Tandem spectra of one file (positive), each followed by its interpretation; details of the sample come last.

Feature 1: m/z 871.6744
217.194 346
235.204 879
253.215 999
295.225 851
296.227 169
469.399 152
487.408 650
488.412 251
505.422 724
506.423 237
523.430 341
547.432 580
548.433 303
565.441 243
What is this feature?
No confident match or formula. Retention time: 9.2 min.

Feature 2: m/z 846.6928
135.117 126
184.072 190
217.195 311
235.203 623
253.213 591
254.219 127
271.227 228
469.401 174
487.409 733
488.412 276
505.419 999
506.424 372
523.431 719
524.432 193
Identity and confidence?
Small ions: 135.117 C10H15+. Retention time: 8.7 min.

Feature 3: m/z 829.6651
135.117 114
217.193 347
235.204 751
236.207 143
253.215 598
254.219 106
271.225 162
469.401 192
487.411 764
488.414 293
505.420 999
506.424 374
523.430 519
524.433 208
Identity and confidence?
Small ions: 135.117 C10H15+. Retention time: 8.7 min.

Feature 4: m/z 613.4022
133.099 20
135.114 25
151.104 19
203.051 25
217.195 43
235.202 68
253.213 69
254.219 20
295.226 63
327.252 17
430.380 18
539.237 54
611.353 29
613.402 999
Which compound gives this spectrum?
Not annotated. Retention time: 8.8 min.

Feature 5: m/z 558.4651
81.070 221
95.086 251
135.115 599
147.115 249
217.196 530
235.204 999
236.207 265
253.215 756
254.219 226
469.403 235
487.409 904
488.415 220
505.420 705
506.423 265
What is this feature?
Small ions: 95.086 C7H11+, 81.070 C6H9+. Retention time: 8.9 min.

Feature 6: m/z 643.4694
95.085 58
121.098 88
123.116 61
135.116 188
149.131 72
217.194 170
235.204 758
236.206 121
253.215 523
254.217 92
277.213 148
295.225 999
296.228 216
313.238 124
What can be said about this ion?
Tentatively the lipid PA 33:1 (C36H69O8P, [M+H-H2O]+). Estimated probability 0.61. Retention time: 8.7 min.
Annotated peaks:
95.085 C7H11+
123.116 C9H15+
135.116 C10H15+
149.131 C11H17+
217.194 C16H25+
253.215 C16H29O2+
295.225 C18H31O3+
313.238 C18H33O4+

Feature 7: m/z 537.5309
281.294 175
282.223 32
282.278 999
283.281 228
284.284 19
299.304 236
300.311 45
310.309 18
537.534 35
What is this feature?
[M+H]+ of C34H68N2O2; a weak lead is N-[2-(hexadecanoylamino)ethyl]hexadecanamide, CCCCCCCCCCCCCCCC(=O)NCCNC(=O)CCCCCCCCCCCCCCC or something close to it. Likely class: Fatty Acyls. Estimated probability 0.68. Retention time: 11.9 min.
Ranked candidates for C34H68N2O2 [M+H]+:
N-[2-(hexadecanoylamino)ethyl]hexadecanamide, CCCCCCCCCCCCCCCC(=O)NCCNC(=O)CCCCCCCCCCCCCCC, p=68%
other, p=32%
Annotated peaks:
281.294 C18H37N2+
282.278 C18H36NO+
299.304 C18H39N2O+
537.534 C34H69N2O2+ (precursor)

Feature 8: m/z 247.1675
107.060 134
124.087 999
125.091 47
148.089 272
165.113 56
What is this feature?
Ion formula probably C12H19N6+. Estimated probability 0.74. Retention time: 13.2 min.
Annotated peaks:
107.060 C6H7N2+ loss of C6H12N4
124.087 C6H10N3+ loss of C6H9N3
165.113 C8H13N4+ loss of C4H6N2

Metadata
Source given for the study: food metagenome
MS platform: maXis
Preparation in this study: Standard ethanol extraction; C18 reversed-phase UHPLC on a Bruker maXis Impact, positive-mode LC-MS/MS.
Material: sumac
Extract: ethanol
Method: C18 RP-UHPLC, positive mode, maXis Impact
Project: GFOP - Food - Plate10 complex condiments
Keywords: Global FoodOmics, GFOP, food, complex, condiment, metabolome
MassIVE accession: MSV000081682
